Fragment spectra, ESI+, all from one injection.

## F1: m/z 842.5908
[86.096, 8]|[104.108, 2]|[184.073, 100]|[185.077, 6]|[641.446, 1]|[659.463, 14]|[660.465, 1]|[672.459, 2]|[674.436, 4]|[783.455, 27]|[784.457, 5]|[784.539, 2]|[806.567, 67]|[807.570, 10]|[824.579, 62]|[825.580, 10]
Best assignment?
Precursor loses H2O to 824.579, 2 H2O to 806.567. Fragments with one fitting formula: 86.096 C5H12N+.

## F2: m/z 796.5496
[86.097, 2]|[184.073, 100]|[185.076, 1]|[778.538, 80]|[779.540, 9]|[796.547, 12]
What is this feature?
Fragment formulas: 778.538 C44H77NO8P+, 184.073 C5H15NO4P+. Probably PC 36:5;O, C44H78NO9P, as [M+H]+. Estimated probability 0.89.

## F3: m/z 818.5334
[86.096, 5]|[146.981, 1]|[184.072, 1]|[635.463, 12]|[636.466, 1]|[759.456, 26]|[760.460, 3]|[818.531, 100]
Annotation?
Probably PC 36:5;O, C44H78NO9P, as [M+Na]+. Another ion of the same compound would help confirm this. Estimated probability 0.82.

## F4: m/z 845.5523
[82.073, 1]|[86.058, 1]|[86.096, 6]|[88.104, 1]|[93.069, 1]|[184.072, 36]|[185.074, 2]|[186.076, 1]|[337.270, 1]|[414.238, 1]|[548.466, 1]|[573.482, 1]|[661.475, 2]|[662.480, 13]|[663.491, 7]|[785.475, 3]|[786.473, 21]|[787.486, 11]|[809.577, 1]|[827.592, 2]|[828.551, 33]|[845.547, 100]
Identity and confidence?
Tentative composition C46H80NNaO9P+. The selected precursor is its M+1 isotope peak. Estimated probability 0.79.

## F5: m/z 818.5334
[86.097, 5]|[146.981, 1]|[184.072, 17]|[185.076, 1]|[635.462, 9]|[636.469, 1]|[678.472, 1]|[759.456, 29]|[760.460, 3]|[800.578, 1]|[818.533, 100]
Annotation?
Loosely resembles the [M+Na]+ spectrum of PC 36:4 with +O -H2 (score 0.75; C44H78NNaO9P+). Precursor loses C3H9N to 759.456. Fragments with one fitting formula: 86.097 C5H12N+.

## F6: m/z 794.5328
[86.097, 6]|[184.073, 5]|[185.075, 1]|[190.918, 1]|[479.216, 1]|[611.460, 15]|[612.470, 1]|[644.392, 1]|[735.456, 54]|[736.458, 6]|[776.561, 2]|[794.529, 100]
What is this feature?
Main product ions: 735.456 C39H69NaO9P+, 86.097 C5H12N+. Probably PC 34:3;O, C42H78NO9P, as [M+Na]+. Estimated probability 0.80.

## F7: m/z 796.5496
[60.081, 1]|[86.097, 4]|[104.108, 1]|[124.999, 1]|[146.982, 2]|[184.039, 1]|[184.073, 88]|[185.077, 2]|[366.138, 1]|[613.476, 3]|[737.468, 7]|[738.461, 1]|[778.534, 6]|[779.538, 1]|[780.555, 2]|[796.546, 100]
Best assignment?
Peaks explained: 778.534 C44H77NO8P+, 737.468 C41H70O9P+, 184.073 C5H15NO4P+. Likely formula C44H78NO9P ([M+H]+, ion C44H79NO9P+). Likely class: Glycerophospholipids. Estimated probability 0.77.

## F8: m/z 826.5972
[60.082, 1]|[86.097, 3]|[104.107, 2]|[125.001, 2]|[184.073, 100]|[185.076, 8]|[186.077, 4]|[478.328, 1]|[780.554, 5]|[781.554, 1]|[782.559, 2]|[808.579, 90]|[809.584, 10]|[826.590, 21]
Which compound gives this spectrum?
Likely formula C46H84NO9P ([M+H]+, ion C46H85NO9P+). Likely class: Glycerophospholipids. Estimated probability 0.85.

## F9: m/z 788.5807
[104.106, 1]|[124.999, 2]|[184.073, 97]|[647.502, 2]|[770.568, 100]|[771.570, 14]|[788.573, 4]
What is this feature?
Main product ions: 770.568 C43H81NO8P+, 184.073 C5H15NO4P+. Likely formula C43H82NO9P ([M+H]+, ion C43H83NO9P+). Likely class: Glycerophospholipids. Estimated probability 0.80.

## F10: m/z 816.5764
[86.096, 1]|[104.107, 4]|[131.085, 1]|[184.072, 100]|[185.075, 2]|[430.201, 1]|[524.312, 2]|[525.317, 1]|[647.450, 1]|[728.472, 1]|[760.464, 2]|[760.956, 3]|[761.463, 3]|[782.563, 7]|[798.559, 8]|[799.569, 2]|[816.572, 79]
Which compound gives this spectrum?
Tentative composition C44H83NO10P+. Another ion of the same compound would help confirm this. Estimated probability 0.62.

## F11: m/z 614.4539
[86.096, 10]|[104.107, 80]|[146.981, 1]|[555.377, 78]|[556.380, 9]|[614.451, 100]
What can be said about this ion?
Fragment formulas: 555.377 C29H57NaO6P+, 104.107 C5H14NO+, 86.096 C5H12N+. A weak lead: LPC O-24:1, C32H66NO6P, [M+Na]+. Estimated probability 0.61.

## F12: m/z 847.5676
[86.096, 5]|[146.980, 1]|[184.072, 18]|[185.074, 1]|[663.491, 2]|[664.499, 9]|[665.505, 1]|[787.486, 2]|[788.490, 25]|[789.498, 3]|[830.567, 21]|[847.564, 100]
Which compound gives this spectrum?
Precursor loses C3H9N to 788.490. Fragments with one fitting formula: 86.096 C5H12N+.

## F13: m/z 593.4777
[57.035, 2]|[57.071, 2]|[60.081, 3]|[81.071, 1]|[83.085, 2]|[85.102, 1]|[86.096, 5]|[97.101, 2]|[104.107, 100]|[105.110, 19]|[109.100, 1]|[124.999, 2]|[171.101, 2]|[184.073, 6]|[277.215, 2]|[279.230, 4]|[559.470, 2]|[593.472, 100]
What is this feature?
Fragments with one fitting formula: 104.107 C5H14NO+, 86.096 C5H12N+.

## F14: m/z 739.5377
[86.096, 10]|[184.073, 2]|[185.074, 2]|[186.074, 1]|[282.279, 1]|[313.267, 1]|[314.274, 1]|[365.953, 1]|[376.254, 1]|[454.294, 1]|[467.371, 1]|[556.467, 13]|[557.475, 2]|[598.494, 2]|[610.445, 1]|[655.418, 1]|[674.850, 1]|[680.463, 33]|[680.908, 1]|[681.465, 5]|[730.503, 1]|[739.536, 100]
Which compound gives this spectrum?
Fragment formulas: 680.463 C36H68NNaO7P+, 86.096 C5H12N+. Probably SM 34:2;O3, C39H77N2O7P, as [M+Na]+. Estimated probability 0.90.

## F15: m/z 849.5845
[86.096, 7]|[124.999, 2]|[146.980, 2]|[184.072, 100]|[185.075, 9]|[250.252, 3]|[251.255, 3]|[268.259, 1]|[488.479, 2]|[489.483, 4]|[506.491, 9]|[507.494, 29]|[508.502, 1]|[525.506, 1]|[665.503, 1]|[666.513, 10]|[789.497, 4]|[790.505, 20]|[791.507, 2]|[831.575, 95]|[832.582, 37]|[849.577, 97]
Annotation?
Precursor loses H2O to 831.575, C3H9N to 790.505. Fragments with one fitting formula: 86.096 C5H12N+.

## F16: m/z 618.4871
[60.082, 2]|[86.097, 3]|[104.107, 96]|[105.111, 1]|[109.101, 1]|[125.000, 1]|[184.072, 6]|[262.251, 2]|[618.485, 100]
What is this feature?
Fragments: 184.072 C5H15NO4P+, 104.107 C5H14NO+. Probably LPC O-26:2, C34H68NO6P, as [M+H]+. Estimated probability 0.84.

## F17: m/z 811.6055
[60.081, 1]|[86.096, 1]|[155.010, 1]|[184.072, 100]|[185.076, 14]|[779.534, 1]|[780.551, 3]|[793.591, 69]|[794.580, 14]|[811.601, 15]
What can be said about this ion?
Likely formula C46H84NO8P ([M+H]+, ion C46H85NO8P+). Likely class: Glycerophospholipids. The selected precursor is its M+1 isotope peak. Estimated probability 0.79.

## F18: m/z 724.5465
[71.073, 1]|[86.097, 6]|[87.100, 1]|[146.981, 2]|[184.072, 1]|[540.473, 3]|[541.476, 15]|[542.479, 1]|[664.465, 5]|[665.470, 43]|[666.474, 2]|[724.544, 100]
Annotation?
Precursor loses C3H9N to 665.470. Fragments with one fitting formula: 86.097 C5H12N+.

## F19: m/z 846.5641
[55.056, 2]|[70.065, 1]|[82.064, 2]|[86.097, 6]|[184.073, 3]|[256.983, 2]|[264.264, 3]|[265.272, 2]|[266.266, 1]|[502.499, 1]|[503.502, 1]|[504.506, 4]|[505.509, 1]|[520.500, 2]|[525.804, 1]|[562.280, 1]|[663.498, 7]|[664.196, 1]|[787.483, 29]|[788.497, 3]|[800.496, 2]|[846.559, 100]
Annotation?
Fragment formulas: 787.483 C43H73NaO9P+, 504.506 C32H67NNaO+, 264.264 C16H35NNa+, 86.097 C5H12N+. Probably PC 38:5;O, C46H82NO9P, as [M+Na]+. Estimated probability 0.90.

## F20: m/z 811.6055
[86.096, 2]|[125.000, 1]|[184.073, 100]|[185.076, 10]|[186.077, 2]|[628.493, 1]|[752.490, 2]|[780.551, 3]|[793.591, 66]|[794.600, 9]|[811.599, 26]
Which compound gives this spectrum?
Likely formula C46H84NO8P ([M+H]+, ion C46H85NO8P+). Likely class: Glycerophospholipids. The selected precursor is its M+1 isotope peak. Estimated probability 0.80.

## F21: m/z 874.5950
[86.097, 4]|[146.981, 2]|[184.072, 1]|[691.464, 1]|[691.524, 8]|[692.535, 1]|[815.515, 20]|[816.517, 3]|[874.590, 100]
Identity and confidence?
Probably PC 40:5;O, C48H86NO9P, as [M+Na]+. Another ion of the same compound would help confirm this. Estimated probability 0.71.

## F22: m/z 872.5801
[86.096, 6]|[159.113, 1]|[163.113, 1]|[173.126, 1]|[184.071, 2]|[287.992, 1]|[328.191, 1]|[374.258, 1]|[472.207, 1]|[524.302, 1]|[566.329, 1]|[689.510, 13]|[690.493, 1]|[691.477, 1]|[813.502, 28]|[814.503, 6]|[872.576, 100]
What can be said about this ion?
Precursor loses C3H9N to 813.502. Fragments with one fitting formula: 86.096 C5H12N+.

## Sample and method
Source: Homo sapiens
Mass spectrometer: 6545 Q-TOF LC/MS
Study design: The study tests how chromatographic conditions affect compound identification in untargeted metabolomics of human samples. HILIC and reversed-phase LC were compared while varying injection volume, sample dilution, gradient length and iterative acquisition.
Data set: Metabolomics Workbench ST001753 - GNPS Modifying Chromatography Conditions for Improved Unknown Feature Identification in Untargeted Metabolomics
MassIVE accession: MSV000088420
